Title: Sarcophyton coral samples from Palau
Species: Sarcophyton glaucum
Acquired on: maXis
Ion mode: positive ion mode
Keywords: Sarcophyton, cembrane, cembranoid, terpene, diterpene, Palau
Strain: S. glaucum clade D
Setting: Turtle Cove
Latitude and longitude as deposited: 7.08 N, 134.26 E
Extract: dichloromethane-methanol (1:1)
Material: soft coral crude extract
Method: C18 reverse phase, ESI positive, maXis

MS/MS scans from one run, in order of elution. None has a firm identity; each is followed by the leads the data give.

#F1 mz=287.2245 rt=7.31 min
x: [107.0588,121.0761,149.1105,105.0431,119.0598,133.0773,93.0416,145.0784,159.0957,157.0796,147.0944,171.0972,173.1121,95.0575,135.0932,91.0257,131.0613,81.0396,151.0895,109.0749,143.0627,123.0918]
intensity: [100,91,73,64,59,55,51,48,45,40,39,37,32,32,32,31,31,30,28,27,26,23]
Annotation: Small ions: 123.0918 C7H11N2+.

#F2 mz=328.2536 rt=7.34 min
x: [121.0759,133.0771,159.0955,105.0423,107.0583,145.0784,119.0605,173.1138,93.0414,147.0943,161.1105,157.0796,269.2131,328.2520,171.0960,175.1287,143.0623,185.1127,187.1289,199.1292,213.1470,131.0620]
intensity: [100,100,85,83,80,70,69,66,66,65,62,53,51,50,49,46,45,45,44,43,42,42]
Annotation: Small ions: 119.0605 C7H7N2+.

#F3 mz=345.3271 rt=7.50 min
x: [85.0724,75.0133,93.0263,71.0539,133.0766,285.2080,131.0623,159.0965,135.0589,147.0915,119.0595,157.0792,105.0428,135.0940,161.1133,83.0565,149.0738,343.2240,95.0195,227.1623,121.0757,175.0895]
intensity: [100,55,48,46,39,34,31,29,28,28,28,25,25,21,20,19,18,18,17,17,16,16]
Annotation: Small ions: 147.0915 C9H11N2+.

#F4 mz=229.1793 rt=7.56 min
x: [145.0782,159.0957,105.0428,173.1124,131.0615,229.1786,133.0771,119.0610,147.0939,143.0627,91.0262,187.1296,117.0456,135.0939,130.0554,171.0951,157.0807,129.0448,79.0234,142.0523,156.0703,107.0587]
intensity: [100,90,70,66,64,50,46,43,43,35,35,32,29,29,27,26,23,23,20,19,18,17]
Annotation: Unassigned.

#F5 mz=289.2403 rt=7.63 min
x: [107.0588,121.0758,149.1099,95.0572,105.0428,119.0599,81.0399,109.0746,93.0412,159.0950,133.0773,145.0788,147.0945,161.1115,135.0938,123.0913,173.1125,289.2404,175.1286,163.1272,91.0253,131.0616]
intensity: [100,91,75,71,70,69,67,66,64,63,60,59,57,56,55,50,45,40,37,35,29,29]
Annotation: Small ions: 123.0913 C7H11N2+.

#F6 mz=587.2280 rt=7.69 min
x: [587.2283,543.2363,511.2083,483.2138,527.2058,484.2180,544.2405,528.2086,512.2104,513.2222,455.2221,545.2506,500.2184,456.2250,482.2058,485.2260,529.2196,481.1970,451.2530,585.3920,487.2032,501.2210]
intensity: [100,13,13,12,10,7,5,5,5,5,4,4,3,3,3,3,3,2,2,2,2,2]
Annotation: Precursor loses CO2 to 543.2363, C2H4O2 to 527.2058.

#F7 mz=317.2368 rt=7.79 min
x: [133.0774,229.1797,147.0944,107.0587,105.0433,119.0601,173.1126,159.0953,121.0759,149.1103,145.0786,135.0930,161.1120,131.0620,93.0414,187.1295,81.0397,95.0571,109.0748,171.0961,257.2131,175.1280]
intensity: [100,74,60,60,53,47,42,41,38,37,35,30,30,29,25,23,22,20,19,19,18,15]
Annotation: Unassigned.

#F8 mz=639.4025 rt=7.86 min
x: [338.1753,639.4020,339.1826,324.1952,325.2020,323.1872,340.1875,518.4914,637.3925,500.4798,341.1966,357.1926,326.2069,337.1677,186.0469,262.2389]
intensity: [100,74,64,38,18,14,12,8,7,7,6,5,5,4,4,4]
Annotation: Ranked ion formulas (unconfirmed): C37H55N2O7+ (score 0.08, explains 73%).
